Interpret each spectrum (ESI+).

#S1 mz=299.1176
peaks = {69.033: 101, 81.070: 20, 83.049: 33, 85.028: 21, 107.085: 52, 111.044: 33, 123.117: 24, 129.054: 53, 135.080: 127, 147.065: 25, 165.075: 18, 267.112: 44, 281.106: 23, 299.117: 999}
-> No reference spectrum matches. Formula: undetermined. Precursor loses H2O to 281.106. Small ions: 165.075 C6H13O5+, 135.080 C9H11O+, 107.085 C8H11+, 85.028 C4H5O2+, 83.049 C5H7O+, 81.070 C6H9+, 69.033 C4H5O+. Eluted at 205 s.

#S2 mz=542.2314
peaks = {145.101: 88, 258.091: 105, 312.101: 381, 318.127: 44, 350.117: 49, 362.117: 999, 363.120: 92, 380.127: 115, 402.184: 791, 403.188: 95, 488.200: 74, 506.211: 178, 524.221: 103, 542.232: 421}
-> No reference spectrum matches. Formula: undetermined. Precursor loses H2O to 524.221, 2 H2O to 506.211. Small ions: 145.101 C11H13+. Eluted at 233 s.

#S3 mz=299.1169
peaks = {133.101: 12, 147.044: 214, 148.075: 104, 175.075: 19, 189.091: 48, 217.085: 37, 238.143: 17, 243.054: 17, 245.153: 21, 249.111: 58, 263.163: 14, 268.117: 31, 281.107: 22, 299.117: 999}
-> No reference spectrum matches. Formula: undetermined. Precursor loses H2O to 281.107. Small ions: 133.101 C10H13+. Eluted at 232 s.

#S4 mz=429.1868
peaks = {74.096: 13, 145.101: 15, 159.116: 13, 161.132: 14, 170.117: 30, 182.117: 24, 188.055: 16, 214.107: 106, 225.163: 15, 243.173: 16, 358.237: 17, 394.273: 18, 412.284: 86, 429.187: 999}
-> Best ion formula, uncertain: C22H30NaO7+. Eluted at 255 s.

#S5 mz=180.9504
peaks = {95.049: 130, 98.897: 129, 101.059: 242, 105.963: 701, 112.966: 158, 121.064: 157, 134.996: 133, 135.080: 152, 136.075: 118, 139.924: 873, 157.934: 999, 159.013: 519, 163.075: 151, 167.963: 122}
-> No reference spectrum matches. Formula: undetermined. Eluted at 18 s.

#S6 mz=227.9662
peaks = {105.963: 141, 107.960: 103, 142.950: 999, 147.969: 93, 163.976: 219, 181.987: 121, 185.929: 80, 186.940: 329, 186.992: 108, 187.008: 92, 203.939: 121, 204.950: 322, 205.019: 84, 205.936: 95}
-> Best ion formula, uncertain: C5H4NNaO6P+. Eluted at 18 s.
Assigned peaks: m/z 142.950 C2HNaO4P+; m/z 186.940 C3HNaO6P+

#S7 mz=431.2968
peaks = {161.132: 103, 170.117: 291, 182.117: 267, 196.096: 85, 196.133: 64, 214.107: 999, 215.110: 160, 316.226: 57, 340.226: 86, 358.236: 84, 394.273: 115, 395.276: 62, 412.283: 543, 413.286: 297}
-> Tentatively CCC(C)c1c(O)c(C(=O)C2C3C(C)CC(C)CC3C=CC2C2(C)OC2C)c(O)n1C (C26H39NO4, [M+H]+). The selected precursor is its M+1 isotope peak. Eluted at 573 s.

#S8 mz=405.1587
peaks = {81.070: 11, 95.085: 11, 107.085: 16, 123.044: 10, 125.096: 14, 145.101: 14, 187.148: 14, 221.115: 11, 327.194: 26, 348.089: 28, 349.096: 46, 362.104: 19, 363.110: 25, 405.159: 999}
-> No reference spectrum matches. Formula: undetermined. Precursor loses C4H8 to 349.096. Small ions: 145.101 C11H13+, 125.096 C8H13O+, 123.044 C7H7O2+, 107.085 C8H11+, 95.085 C7H11+, 81.070 C6H9+. Eluted at 292 s.

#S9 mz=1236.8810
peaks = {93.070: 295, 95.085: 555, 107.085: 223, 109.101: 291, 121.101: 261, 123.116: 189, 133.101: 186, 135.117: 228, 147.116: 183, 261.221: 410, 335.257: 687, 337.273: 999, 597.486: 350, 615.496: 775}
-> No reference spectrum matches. Formula: undetermined. Small ions: 147.116 C11H15+, 135.117 C10H15+, 133.101 C10H13+, 123.116 C9H15+, 121.101 C9H13+, 109.101 C8H13+, 107.085 C8H11+, 95.085 C7H11+, 93.070 C7H9+. Eluted at 595 s.

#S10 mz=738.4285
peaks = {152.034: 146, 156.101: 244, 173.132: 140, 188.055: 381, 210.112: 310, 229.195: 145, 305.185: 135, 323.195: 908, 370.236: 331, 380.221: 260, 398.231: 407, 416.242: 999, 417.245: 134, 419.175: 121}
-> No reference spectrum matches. Formula: undetermined. Small ions: 173.132 C13H17+, 156.101 C8H14NO2+. Eluted at 303 s.

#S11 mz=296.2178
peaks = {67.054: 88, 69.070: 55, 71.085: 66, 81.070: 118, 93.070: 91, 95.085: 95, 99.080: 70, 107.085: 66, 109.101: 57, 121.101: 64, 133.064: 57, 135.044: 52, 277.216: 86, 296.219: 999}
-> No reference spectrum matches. Formula: undetermined. Small ions: 99.080 C6H11O+, 95.085 C7H11+, 93.070 C7H9+, 81.070 C6H9+, 71.085 C5H11+, 69.070 C5H9+, 67.054 C5H7+. Eluted at 330 s.

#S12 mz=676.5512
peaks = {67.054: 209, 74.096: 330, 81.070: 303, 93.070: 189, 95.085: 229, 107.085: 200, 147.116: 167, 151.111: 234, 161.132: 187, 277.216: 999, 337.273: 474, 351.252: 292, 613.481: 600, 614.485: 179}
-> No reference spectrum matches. Ranked ion formulas (unconfirmed): C41H74NO6+ 0.32. Small ions: 161.132 C12H17+, 151.111 C10H15O+, 147.116 C11H15+, 107.085 C8H11+, 95.085 C7H11+, 93.070 C7H9+, 81.070 C6H9+, 74.096 C4H12N+, 67.054 C5H7+. Eluted at 604 s.

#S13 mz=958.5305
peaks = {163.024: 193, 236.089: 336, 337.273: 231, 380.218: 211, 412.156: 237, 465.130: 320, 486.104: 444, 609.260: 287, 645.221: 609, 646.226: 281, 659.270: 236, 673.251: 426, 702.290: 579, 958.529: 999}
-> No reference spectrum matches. Formula: undetermined. Eluted at 510 s.

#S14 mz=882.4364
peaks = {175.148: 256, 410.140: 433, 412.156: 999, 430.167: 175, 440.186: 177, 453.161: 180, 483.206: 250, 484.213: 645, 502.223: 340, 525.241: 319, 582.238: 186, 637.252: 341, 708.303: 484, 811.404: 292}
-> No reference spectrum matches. Formula: undetermined. Eluted at 503 s.

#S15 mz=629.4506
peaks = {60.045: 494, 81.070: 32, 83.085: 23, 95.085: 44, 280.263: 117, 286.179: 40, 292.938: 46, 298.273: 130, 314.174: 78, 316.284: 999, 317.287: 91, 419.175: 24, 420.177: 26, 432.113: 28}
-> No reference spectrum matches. Ranked ion formulas (unconfirmed): C37H61N2O6+ 0.60. Assuming C37H61N2O6+: peaks explained: 316.284 C18H38NO3+, 314.174 C19H24NO3+, 298.273 C18H36NO2+, 286.179 C18H24NO2+, 280.263 C18H34NO+, 95.085 C7H11+, 60.045 C2H6NO+. Eluted at 338 s.

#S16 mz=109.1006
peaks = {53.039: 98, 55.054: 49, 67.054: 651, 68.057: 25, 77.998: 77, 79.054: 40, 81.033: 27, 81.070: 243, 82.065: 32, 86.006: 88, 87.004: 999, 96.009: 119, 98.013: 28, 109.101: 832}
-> The ion is C8H13+. Eluted at 386 s.

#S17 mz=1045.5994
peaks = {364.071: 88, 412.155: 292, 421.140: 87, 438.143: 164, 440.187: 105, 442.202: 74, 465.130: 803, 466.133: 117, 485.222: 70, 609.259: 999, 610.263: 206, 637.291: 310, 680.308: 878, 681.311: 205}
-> Best ion formula, uncertain: C68H82N2NaO6+. This ion alone may not settle the call. Eluted at 470 s.
Assigned peaks: m/z 412.155 C29H20N2O+•; m/z 421.140 C26H22NaO4+; m/z 438.143 C26H23NaO5+•; m/z 440.187 C31H24N2O+•; m/z 609.259 C39H38NaO5+; m/z 637.291 C41H42NaO5+; m/z 680.308 C43H45NaO6+•

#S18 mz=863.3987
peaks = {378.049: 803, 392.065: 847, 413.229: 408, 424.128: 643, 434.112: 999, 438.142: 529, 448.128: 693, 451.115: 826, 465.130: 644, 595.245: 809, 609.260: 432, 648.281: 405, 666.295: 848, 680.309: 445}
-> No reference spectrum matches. Formula: undetermined. Eluted at 397 s.

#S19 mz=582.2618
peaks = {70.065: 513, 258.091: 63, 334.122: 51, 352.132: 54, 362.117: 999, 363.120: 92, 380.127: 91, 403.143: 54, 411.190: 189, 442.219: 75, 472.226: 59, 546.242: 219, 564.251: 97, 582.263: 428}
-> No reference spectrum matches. Ranked ion formulas (unconfirmed): C31H40N3O6S+ 0.42. Precursor loses 2 H2O to 546.242. Small ions: 70.065 C4H8N+. Eluted at 322 s.

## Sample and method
Species: Alternaria
Instrument: Q Exactive
Extract: ethyl acetate
Time: 3 weeks
Method: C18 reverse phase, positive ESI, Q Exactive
Material: fungal culture extract
Dataset: Chemical and Genetic Fungal Diversity
Tags: LCMS, ALTERNARIA
